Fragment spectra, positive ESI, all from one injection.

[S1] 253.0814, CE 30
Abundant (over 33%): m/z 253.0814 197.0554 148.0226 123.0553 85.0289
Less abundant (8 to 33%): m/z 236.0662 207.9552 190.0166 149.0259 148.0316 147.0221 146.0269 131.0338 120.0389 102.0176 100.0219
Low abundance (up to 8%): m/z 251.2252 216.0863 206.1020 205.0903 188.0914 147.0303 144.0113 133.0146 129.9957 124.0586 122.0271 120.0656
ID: Low-mass fragments fit 123.0553 C6H7N2O+, 120.0656 C4H10NO3+, 85.0289 C4H5O2+. Formula: undetermined. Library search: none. Retention time: 527 s.

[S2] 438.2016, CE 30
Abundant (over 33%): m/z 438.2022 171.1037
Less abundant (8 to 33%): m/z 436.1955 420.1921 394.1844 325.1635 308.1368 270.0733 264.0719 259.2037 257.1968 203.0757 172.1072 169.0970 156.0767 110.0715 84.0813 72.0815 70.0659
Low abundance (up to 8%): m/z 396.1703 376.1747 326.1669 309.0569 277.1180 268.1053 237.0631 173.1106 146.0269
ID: Losses from the precursor: H2O to 420.1921. Low-mass fragments fit 156.0767 C6H10N3O2+, 110.0715 C5H8N3+, 84.0813 C5H10N+, 72.0815 C4H10N+, 70.0659 C4H8N+. Possible markers: 110.0715 (histidine immonium), 84.0813 (lysine or pipecolate immonium), 70.0659 (proline immonium). Formula: undetermined. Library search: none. Retention time: 528 s.

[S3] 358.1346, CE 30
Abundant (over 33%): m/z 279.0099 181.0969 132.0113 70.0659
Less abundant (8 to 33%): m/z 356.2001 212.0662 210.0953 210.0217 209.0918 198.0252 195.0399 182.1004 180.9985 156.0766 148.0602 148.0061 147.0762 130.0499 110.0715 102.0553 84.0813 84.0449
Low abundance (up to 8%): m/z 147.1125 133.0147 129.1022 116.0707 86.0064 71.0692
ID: Low-mass fragments fit 156.0766 C6H10N3O2+, 147.0762 C5H11N2O3+, 130.0499 C5H8NO3+, 110.0715 C5H8N3+, 102.0553 C4H8NO2+, 84.0813 C5H10N+, 84.0449 C4H6NO+, 70.0659 C4H8N+. Possible markers: 70.0659 (proline immonium). Formula: undetermined. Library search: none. Retention time: 528 s.

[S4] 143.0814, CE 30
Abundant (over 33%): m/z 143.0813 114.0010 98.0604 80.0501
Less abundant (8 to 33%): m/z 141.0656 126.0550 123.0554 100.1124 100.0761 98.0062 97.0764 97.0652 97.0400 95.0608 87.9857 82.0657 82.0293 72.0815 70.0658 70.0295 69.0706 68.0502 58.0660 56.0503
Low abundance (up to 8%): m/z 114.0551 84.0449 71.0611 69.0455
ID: Losses from the precursor: NH3 to 126.0550, CH3NO to 98.0604, CH2O2 to 97.0764, C2H5NO2 to 68.0502. Ion C6H11N2O2+, likely [M+H]+ of C6H10N2O2; structure open. Retention time: 529 s.

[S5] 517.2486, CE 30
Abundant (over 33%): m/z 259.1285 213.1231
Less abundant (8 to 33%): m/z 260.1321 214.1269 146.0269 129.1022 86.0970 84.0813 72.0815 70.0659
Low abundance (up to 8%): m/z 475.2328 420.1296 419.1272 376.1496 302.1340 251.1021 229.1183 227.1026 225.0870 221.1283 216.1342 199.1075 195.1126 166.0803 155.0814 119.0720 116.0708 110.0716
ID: The ion at 259.1285 would be the monomer if this is a proton-bound dimer. Low-mass fragments fit 129.1022 C6H13N2O+, 116.0708 C5H10NO2+, 86.0970 C5H12N+, 84.0813 C5H10N+, 72.0815 C4H10N+, 70.0659 C4H8N+. Possible markers: 86.0970 (leucine or isoleucine immonium), 84.0813 (lysine or pipecolate immonium), 70.0659 (proline immonium). Formula: undetermined. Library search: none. Retention time: 529 s.

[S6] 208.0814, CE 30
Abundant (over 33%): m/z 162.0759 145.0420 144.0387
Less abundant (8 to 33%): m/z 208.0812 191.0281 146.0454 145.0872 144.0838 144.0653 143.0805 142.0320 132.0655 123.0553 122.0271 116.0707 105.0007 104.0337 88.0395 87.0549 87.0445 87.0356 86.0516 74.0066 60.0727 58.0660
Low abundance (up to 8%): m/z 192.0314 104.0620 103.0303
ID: Losses from the precursor: CH2O2 to 162.0759, CH2O2 + H2O to 144.0653. Ion C7H14NO6+, likely [M+H]+ of C7H13NO6; structure open. Retention time: 530 s.

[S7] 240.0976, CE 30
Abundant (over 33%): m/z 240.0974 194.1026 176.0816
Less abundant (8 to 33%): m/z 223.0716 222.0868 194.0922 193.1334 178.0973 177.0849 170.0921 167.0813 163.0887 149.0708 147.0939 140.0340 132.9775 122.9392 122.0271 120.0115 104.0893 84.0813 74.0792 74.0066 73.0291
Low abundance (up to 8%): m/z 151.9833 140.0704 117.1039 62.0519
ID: Losses from the precursor: CH2O2 to 194.0922, CH2O2 + H2O to 176.0816. Tentative composition C10H14N3O4+. The spectrum may be mixed. Retention time: 530 s.

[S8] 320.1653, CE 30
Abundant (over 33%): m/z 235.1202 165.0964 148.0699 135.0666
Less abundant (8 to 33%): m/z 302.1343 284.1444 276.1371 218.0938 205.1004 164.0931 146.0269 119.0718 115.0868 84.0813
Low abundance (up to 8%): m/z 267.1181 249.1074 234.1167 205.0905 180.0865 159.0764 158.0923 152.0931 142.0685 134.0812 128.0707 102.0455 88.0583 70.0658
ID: Low-mass fragments fit 164.0931 C7H10N5+, 159.0764 C6H11N2O3+, 158.0923 C6H12N3O2+, 135.0666 C6H7N4+, 128.0707 C6H10NO2+, 115.0868 C5H11N2O+, 84.0813 C5H10N+, 70.0658 C4H8N+. Formula: undetermined. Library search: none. The spectrum may be mixed. Retention time: 530 s.

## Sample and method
Species: Mus musculus gut microbiota
Instrument: Thermo Q Exactive Orbitrap
Study design: Fecal microbiota from mice were cultured anaerobically with 13C-labelled inulin or 13C-cellulose to trace fiber-derived metabolites. The design pairs each mouse sample across the two fibers, and the culture medium was analysed by stable isotope-resolved metabolomics.
This injection: time: 24 h; method: HILIC positive mode; material: culture medium of fecal microbiota; treatment: 13C-inulin; dose: 4 g/L
Title: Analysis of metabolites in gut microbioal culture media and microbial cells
